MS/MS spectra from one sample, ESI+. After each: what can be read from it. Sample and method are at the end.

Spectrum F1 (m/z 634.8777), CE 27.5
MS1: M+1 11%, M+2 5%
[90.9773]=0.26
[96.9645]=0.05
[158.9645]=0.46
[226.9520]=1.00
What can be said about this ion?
Likely inorganic or metal-containing ion. Confidence 0.80. Retention 1587 s.

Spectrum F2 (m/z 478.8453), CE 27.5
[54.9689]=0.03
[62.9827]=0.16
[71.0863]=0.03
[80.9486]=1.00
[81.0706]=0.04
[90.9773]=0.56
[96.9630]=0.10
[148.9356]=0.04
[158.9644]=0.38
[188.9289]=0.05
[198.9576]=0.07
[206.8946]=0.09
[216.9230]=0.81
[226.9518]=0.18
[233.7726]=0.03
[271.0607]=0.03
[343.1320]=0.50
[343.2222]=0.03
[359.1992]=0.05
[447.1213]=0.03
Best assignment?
Likely inorganic or metal-containing ion. Confidence 0.80. Retention 1585 s.

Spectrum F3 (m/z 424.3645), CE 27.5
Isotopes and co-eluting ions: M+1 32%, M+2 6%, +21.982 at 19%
[57.0708]=0.14 = C4H9+
[71.0864]=0.13 = C5H11+
[76.9721]=0.03
[80.9487]=0.08
[81.0252]=0.03
[82.9457]=0.09
[85.1019]=0.15 = C6H13+
[87.0812]=0.05 = C5H11O+
[89.0605]=1.00
[90.9773]=0.06
[91.9810]=0.04
[96.9625]=0.10
[96.9658]=0.07
[107.0707]=0.07 = C4H11O3+
[120.9881]=0.04
[121.1229]=0.04
[131.0309]=0.03
[133.0864]=0.92
[135.0034]=0.17
[139.8575]=0.04
[149.1178]=0.17 = C7H17O3+
[151.0972]=0.14 = C6H15O4+
[161.9003]=0.04
[169.9673]=0.04
[177.1128]=0.16
[195.1236]=0.09 = C8H19O5+
[239.1494]=0.40 = C10H23O6+
What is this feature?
Likely Laureth-5, CCCCCCCCCCCCOCCOCCOCCOCCOCCO or a close isomer (C22H46O6, [M+NH4]+). Likely class: Organooxygen compounds. Confidence 0.74. Retention 1622 s.
Candidates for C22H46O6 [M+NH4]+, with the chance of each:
  Laureth-5, CCCCCCCCCCCCOCCOCCOCCOCCOCCO (0.28)
  CCCCCCCCCCC(C)OCCOCCOCCOCCOCCO (0.17)
  CCCCCCCCCC(CC)OCCOCCOCCOCCOCCO (0.09)
  CCCCCCCC(CCCC)OCCOCCOCCOCCOCCO (0.04)
  not listed (0.42)

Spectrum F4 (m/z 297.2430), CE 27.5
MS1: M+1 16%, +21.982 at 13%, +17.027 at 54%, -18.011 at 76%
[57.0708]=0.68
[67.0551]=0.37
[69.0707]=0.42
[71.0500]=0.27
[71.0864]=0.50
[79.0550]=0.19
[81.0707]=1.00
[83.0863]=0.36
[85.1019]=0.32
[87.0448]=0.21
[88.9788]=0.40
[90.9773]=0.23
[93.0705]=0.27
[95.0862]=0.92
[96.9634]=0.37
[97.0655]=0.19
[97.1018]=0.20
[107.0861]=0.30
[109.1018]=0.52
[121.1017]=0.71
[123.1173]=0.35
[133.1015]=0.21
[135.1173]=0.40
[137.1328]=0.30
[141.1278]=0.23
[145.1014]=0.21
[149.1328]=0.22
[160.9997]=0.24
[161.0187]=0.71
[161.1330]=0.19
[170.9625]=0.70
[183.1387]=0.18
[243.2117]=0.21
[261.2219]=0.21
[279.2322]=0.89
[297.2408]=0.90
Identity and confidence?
Precursor loses H2O to 279.2322, 2 H2O to 261.2219, 3 H2O to 243.2117. Low-mass fragments fit 149.1328 C11H17+, 141.1278 C9H17O+, 137.1328 C10H17+, 135.1173 C10H15+, 123.1173 C9H15+, 121.1017 C9H13+, 109.1018 C8H13+, 107.0861 C8H11+, 97.1018 C7H13+, 97.0655 C6H9O+, 95.0862 C7H11+, 93.0705 C7H9+, 85.1019 C6H13+, 83.0863 C6H11+. Retention 1599 s.

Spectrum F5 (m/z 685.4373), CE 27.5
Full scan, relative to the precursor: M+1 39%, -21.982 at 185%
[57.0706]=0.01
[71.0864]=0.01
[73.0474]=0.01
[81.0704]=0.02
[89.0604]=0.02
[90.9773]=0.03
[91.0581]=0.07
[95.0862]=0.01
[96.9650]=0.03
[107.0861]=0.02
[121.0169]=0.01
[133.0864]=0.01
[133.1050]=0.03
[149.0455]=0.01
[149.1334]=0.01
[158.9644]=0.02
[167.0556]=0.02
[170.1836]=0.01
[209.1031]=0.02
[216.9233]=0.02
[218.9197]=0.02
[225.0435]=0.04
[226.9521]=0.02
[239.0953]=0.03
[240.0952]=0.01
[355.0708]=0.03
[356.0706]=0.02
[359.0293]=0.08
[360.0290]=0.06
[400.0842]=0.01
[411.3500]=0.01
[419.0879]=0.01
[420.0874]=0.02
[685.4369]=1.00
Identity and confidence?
Composition C42H63NaO4P+; not identified further. This ion alone may not settle the call. Retention 1612 s.

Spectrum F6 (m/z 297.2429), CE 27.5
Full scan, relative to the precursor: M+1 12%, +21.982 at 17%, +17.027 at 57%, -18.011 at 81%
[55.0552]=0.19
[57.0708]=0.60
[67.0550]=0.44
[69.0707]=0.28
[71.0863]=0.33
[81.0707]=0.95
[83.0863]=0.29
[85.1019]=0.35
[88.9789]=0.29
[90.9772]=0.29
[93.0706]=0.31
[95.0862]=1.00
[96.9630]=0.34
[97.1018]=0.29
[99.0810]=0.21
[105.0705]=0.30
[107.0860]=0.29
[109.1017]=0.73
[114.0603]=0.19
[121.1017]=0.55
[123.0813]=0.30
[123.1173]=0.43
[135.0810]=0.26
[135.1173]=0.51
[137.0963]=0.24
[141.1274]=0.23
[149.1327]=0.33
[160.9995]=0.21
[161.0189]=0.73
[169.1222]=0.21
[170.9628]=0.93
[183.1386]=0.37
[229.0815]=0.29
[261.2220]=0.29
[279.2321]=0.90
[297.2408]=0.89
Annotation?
Precursor loses H2O to 279.2321, 2 H2O to 261.2220. Low-mass fragments fit 149.1327 C11H17+, 141.1274 C9H17O+, 137.0963 C9H13O+, 135.1173 C10H15+, 123.1173 C9H15+, 123.0813 C8H11O+, 121.1017 C9H13+, 109.1017 C8H13+, 107.0860 C8H11+, 99.0810 C6H11O+, 97.1018 C7H13+, 95.0862 C7H11+, 93.0706 C7H9+, 85.1019 C6H13+, 83.0863 C6H11+. Retention 1628 s.

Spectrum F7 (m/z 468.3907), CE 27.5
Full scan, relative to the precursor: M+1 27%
[57.0708]=0.12 = C4H9+
[61.0657]=0.03
[62.9826]=0.06
[71.0863]=0.15 = C5H11+
[73.0657]=0.03
[80.9486]=0.42
[85.1019]=0.07 = C6H13+
[87.0447]=0.03
[89.0604]=1.00
[90.9775]=0.14
[96.9646]=0.12
[107.0708]=0.07 = C4H11O3+
[120.9877]=0.06
[121.1229]=0.03
[128.9541]=0.06
[133.0864]=0.84
[149.1176]=0.19 = C7H17O3+
[151.0968]=0.04
[158.9645]=0.06
[177.1123]=0.15
[188.9275]=0.03
[195.1227]=0.04 = C8H19O5+
[196.8660]=0.03
[206.8944]=0.10
[216.9232]=0.20
[217.1073]=0.04 = C10H17O5+
[239.1491]=0.08 = C10H23O6+
[283.1759]=0.16 = C12H27O7+
Best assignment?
Ion C24H54NO7+, likely [M+NH4]+ of C24H50O7; structure open. Likely class: Organooxygen compounds. Confidence 0.79. Retention 1625 s.
Candidates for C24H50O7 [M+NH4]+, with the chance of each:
  Hexaethylene glycol monododecyl ether, CCCCCCCCCCCCOCCOCCOCCOCCOCCOCCO (0.36)
  not listed (0.64)

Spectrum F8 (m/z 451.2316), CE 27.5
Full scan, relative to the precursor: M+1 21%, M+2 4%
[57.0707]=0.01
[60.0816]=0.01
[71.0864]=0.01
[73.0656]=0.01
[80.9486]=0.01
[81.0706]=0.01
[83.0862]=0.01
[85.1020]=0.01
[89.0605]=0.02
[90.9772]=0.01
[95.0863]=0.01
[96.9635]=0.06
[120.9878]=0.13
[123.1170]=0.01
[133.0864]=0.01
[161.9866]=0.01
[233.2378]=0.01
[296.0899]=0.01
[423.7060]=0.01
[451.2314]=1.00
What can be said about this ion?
Composition C22H36NaO8+; not identified further. This ion alone may not settle the call. Retention 1596 s.

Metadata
Sample origin: Homo sapiens
Instrument: Thermo Q Exactive Orbitrap
Preparation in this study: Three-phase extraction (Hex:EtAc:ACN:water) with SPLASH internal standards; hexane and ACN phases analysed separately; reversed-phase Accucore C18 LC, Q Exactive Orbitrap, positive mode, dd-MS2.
Extract: acetonitrile phase (polar lipids)
Material: adipose tissue
Clinical group: healthy
Sample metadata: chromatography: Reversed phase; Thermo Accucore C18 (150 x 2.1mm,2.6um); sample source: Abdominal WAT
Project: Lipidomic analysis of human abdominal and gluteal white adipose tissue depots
